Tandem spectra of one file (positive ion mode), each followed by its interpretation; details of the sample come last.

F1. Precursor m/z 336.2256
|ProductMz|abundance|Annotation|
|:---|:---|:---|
|206.118|999|C12H16NO2+ (C6H14N2O lost)|
|336.227|955|precursor|
|276.135|216||
|156.078|164||
|207.115|160|C16H15+ (C2H15N3O3 lost)|
|246.124|149||
|203.104|135||
|334.116|118||
|205.090|103||
|223.104|96||
|157.134|92|C8H17N2O+ (C10H13NO2 lost)|
|246.811|87||
|249.058|85||
|271.088|85||
|223.060|83||
|293.086|83||
|133.031|81||
|150.135|81||
|275.168|81||
|320.196|79|C17H26N3O3+ (CH4 lost)|
|185.170|77||
|191.088|77||
|229.120|77|C15H17O2+ (C3H13N3O lost)|
|128.071|74|C6H10NO2+|
|173.137|74||
|290.154|74||
|111.042|72||
|127.047|72||
Annotation: Ion C18H30N3O3+, likely [M+H]+ of C18H29N3O3; structure open. Likely class: Phenols. A better scan would help confirm this. It comes off at 2.1 min.
Candidates for C18H29N3O3 [M+H]+, with the chance of each: CC(=O)NCCCCNCCCNC(=O)CCc1ccc(O)cc1 (in silico) (0.20); not listed (0.80)

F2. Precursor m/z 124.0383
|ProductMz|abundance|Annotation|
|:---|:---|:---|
|124.039|999|precursor|
|80.048|119|C5H6N+ (CO2 lost)|
|84.960|78||
|96.045|40|C5H6NO+ (CO lost)|
Annotation: [M+H]+ of C6H5NO2; probably nicotinic acid, O=C(O)c1cccnc1 or a near isomer. Likely class: Pyridines and derivatives. It comes off at 2.1 min.
Candidates for C6H5NO2 [M+H]+, with the chance of each: nicotinic acid, O=C(O)c1cccnc1 (0.44); not listed (0.56)

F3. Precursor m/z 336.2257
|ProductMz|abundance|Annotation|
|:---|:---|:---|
|336.227|999|precursor|
|206.115|509|C12H16NO2+ (C6H14N2O lost)|
|207.119|91||
|86.098|54||
|100.075|38|C5H10NO+|
|265.127|33||
|334.163|33||
|127.037|30||
|178.076|30||
|203.095|30||
|205.099|29||
|149.058|27||
|199.083|27||
|202.134|25||
|320.172|25||
|334.132|25||
|319.136|24||
|321.129|24||
|167.081|23|C8H11N2O2+ (C10H19NO lost)|
|274.193|23||
|112.111|23|C7H14N+|
|319.694|23||
|319.817|23||
|299.330|21||
|173.124|20||
|220.141|20||
|318.228|20||
|137.063|20||
Annotation: Ion C18H30N3O3+, likely [M+H]+ of C18H29N3O3; structure open. Likely class: Phenols. A better scan would help confirm this. It comes off at 2.1 min.
Candidates for C18H29N3O3 [M+H]+, with the chance of each: CC(=O)NCCCCNCCCNC(=O)CCc1ccc(O)cc1 (in silico) (0.18); not listed (0.82)

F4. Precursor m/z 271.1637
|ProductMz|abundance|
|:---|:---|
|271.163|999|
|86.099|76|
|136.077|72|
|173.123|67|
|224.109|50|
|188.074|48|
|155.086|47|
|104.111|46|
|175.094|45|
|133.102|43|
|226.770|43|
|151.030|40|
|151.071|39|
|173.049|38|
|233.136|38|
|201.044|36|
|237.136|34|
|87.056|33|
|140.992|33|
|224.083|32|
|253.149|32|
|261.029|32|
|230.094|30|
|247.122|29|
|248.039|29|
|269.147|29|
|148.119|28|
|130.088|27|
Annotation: Ion formula probably C13H23N2O4+. This ion alone may not settle the call. It comes off at 2.2 min.

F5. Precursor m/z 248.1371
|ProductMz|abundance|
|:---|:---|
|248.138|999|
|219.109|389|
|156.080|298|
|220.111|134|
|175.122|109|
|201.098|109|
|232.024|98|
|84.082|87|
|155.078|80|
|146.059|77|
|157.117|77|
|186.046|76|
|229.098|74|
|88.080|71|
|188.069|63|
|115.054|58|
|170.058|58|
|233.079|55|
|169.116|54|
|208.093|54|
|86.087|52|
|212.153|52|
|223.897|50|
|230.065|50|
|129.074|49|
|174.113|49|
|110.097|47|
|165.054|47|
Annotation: Ion formula probably C13H18N3O2+. This ion alone may not settle the call. It comes off at 2.2 min.

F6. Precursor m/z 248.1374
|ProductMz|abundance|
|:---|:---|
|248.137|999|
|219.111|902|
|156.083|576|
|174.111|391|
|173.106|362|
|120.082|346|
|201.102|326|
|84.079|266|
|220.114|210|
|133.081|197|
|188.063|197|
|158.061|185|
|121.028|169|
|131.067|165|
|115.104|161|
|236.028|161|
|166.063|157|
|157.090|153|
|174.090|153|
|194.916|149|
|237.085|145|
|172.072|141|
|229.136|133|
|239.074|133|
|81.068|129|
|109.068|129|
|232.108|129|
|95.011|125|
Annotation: Mass differences fit C2H5NO2 to 173.106. Small ions: 84.079 C5H10N+. No confident formula. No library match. It comes off at 2.2 min.

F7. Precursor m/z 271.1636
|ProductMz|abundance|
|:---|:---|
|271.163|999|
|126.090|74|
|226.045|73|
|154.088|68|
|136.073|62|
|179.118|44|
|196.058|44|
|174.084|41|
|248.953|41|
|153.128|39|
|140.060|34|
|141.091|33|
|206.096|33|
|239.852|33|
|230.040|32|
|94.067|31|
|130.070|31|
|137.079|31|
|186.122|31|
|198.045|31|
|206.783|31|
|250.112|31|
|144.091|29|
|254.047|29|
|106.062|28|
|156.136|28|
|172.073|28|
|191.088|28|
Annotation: Ion formula probably C13H23N2O4+. This ion alone may not settle the call. It comes off at 2.2 min.

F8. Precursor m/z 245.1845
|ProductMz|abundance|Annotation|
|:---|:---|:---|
|86.097|999|C5H12N+ (C7H13NO3 lost)|
|245.185|904|precursor|
|236.039|294||
|219.114|292||
|162.056|106||
|228.053|80||
|132.097|79||
|173.107|79||
|212.114|69||
|116.069|67|C5H10NO2+ (C7H15NO lost)|
|115.059|59||
|170.057|59||
|199.196|58||
|201.097|53||
|227.172|51|C12H23N2O2+ (H2O lost)|
|187.091|50||
|229.154|50|C11H21N2O3+ (CH4 lost)|
|194.097|48||
|121.085|47|C5H13O3+ (C7H12N2 lost)|
|134.063|45||
|227.129|45||
|227.031|43||
|82.062|40||
|90.057|40||
|133.033|40||
|87.100|39||
|142.088|39||
|180.058|39||
Annotation: Ion C12H25N2O3+, likely [M+H]+ of C12H24N2O3; structure open. Likely class: Carboxylic acids and derivatives. It comes off at 2.2 min.
Candidates for C12H24N2O3 [M+H]+, with the chance of each: Leucylleucine, CC(C)CC(N)C(=O)NC(CC(C)C)C(=O)O (0.11); H-Leu-Ile-OH, CCC(C)C(NC(=O)C(N)CC(C)C)C(=O)O (0.04); 2-[[(2S)-2-amino-4-methylpentanoyl]amino]hexanoic acid, CCCCC(NC(=O)C(N)CC(C)C)C(=O)O (0.04); not listed (0.81)

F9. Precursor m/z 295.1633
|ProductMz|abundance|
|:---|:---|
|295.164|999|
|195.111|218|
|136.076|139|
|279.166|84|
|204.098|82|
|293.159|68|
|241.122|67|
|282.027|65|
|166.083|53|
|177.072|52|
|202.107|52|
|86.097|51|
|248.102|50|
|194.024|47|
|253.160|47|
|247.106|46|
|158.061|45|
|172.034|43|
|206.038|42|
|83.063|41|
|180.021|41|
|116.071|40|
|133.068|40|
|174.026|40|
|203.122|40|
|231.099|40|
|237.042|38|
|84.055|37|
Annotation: Ion formula C15H23N2O4+; adduct and structure open. A better scan would help confirm this. It comes off at 2.3 min.

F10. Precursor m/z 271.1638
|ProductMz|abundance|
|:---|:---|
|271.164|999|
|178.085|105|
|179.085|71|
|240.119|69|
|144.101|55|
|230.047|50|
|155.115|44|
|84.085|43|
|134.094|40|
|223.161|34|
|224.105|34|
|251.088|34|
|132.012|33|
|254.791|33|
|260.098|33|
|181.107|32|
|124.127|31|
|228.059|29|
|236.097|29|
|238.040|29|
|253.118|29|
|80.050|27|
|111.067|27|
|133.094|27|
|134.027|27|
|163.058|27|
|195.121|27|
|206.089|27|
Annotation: Mass differences fit CH4S to 223.161. Small ions: 80.050 C5H6N+. No confident formula. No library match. It comes off at 2.3 min.

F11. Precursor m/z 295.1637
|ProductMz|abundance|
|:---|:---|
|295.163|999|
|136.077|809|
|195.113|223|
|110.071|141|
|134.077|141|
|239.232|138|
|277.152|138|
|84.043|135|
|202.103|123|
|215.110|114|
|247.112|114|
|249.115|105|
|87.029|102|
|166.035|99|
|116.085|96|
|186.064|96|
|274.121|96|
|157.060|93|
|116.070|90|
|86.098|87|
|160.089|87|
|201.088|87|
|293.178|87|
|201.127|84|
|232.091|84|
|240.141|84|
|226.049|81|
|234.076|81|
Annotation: Ion formula C15H23N2O4+; adduct and structure open. A better scan would help confirm this. It comes off at 2.3 min.

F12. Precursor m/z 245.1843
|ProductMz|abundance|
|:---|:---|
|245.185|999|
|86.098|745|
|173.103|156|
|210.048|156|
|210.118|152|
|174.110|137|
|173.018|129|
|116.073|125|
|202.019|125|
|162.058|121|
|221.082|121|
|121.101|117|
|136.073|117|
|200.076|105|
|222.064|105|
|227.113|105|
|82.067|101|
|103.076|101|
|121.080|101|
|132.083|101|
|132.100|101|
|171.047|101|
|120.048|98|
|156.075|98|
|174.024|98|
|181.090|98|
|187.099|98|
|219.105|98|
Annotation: Ion formula C12H25N2O3+; adduct and structure open. A better scan would help confirm this. Much of the strong signal is not assigned to this ion. It comes off at 2.3 min.

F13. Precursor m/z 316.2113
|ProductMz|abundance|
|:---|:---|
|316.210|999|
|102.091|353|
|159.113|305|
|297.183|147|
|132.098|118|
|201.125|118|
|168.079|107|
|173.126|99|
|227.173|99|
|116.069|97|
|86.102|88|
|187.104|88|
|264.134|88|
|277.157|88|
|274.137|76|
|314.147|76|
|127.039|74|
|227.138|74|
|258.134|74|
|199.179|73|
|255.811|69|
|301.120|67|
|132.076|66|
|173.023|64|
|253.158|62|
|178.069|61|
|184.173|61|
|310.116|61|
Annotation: Ion formula C16H30NO5+; adduct and structure open. A better scan would help confirm this. It comes off at 2.3 min.

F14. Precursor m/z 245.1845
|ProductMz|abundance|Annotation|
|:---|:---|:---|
|245.185|999|precursor|
|86.097|629|C5H12N+ (C7H13NO3 lost)|
|199.176|70||
|132.100|61|C6H14NO2+ (C6H11NO lost)|
|202.081|28||
|85.030|27|C4H5O2+ (C8H20N2O lost)|
|85.101|27|C6H13+ (C6H12N2O3 lost)|
|141.942|26||
|84.028|25||
|197.093|25||
|216.040|24||
|129.108|23||
|218.011|23||
|150.114|22||
|151.113|20||
|166.078|20||
|200.181|20||
|128.070|19||
|229.181|19||
|185.097|19||
|222.115|19||
|225.141|19||
|121.065|17||
|192.102|17||
|226.116|17||
Annotation: Ion C12H25N2O3+, likely [M+H]+ of C12H24N2O3; structure open. Likely class: Carboxylic acids and derivatives. A better scan would help confirm this. It comes off at 2.3 min.

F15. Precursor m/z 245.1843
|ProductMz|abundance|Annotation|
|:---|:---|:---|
|86.097|999|C5H12N+ (C7H13NO3 lost)|
|245.186|895|precursor|
|199.176|68||
|87.102|66||
|132.097|45||
|171.055|26||
|207.134|24||
|209.130|23||
|235.107|21||
|199.119|18||
|203.127|18||
|221.978|18||
|237.779|18||
|179.211|17||
|199.099|17||
|222.108|17||
|190.009|16||
|198.138|15||
|213.141|15||
|215.111|15||
|164.008|14||
|198.952|14||
|171.187|14||
|229.177|14||
|241.028|14||
|130.068|13||
|170.059|13||
|216.995|13||
Annotation: [M+H]+ of C12H24N2O3; a weak lead is Leucylleucine, CC(C)CC(N)C(=O)NC(CC(C)C)C(=O)O or something close to it. Likely class: Carboxylic acids and derivatives. A better scan would help confirm this. It comes off at 2.4 min.
Candidates for C12H24N2O3 [M+H]+, with the chance of each: Leucylleucine, CC(C)CC(N)C(=O)NC(CC(C)C)C(=O)O (0.10); Isoleucylisoleucine, CCC(C)C(N)C(=O)NC(C(=O)O)C(C)CC (0.04); H-Leu-Ile-OH, CCC(C)C(NC(=O)C(N)CC(C)C)C(=O)O (0.04); not listed (0.82)

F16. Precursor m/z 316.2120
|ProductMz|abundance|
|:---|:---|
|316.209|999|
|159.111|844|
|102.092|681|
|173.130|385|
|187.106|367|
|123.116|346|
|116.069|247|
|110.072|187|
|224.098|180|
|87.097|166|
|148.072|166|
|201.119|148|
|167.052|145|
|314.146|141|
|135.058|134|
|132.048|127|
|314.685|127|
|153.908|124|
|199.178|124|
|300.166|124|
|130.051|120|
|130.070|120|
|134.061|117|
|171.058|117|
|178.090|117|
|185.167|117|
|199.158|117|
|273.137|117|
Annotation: Ion formula probably C16H30NO5+. A better scan would help confirm this. Much of the strong signal is not assigned to this ion. It comes off at 2.4 min.

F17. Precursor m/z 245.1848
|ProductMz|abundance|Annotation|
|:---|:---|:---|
|86.097|999|C5H12N+ (C7H13NO3 lost)|
|245.185|931|precursor|
|199.175|67||
|132.101|56|C6H14NO2+ (C6H11NO lost)|
|181.078|30||
|203.215|29||
|208.048|29||
|124.081|28||
|158.103|28||
|112.084|26||
|132.046|24||
|84.085|23||
|87.098|23||
|144.041|23||
|209.054|23||
|221.056|23||
|193.122|22||
|199.143|22||
|228.173|22||
|87.057|21||
|123.064|21||
|139.106|21||
|140.120|21||
|156.084|21||
|219.049|21||
|222.032|21||
|221.155|20||
|147.083|19||
Annotation: Ion C12H25N2O3+, likely [M+H]+ of C12H24N2O3; structure open. Likely class: Carboxylic acids and derivatives. A better scan would help confirm this. It comes off at 2.4 min.
Candidates for C12H24N2O3 [M+H]+, with the chance of each: Leucylleucine, CC(C)CC(N)C(=O)NC(CC(C)C)C(=O)O (0.06); H-Leu-Ile-OH, CCC(C)C(NC(=O)C(N)CC(C)C)C(=O)O (0.05); not listed (0.89)

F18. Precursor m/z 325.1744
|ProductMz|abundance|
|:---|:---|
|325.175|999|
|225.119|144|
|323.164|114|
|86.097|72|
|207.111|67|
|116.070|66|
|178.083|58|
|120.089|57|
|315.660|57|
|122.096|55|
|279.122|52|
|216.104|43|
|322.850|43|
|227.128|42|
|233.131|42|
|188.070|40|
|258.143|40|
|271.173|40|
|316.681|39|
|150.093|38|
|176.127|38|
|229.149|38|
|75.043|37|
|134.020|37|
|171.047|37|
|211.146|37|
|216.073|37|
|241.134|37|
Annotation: Mass differences fit C8H13NO5 to 122.096. Small ions: 122.096 C8H12N+, 116.070 C5H10NO2+, 86.097 C5H12N+, 75.043 C3H7O2+. No confident formula. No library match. It comes off at 2.4 min.

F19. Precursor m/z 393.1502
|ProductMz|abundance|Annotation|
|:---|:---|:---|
|393.149|999|precursor|
|216.084|751||
|300.108|395|C14H14N5O3+ (C2H7NO3 lost)|
|240.086|328||
|230.099|93||
|185.163|81||
|217.087|80||
|374.173|74||
|116.071|72|C5H10NO2+|
|246.093|72||
|268.079|72|C12H14NO6+ (C4H7N5 lost)|
|86.096|67|C5H12N+|
|241.094|67||
|225.064|66||
|279.132|66||
|203.075|52|C6H11N4O4+ (C10H10N2O2 lost)|
|391.204|48||
|261.156|45||
|133.058|42||
|215.972|42||
|226.071|41||
|361.125|40|C15H17N6O5+ (CH4O lost)|
|166.098|39|C8H12N3O+|
|272.109|39|C12H18NO6+ (C4H3N5 lost)|
|83.928|36||
|325.214|36||
|355.217|36||
|297.119|35|C12H17N4O5+ (C4H4N2O lost)|
Annotation: Ion C16H21N6O6+, likely [M+H]+ of C16H20N6O6; structure open. It comes off at 2.4 min.
Candidates for C16H20N6O6 [M+H]+, with the chance of each: COC(=O)NC(C(=O)OC)C(O)Cc1c(C)nc2n(C)c3nc[nH]c3c(=O)n12 (0.54); not listed (0.46)

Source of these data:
Sample origin: Mus musculus
Acquired on: maXis
Preparation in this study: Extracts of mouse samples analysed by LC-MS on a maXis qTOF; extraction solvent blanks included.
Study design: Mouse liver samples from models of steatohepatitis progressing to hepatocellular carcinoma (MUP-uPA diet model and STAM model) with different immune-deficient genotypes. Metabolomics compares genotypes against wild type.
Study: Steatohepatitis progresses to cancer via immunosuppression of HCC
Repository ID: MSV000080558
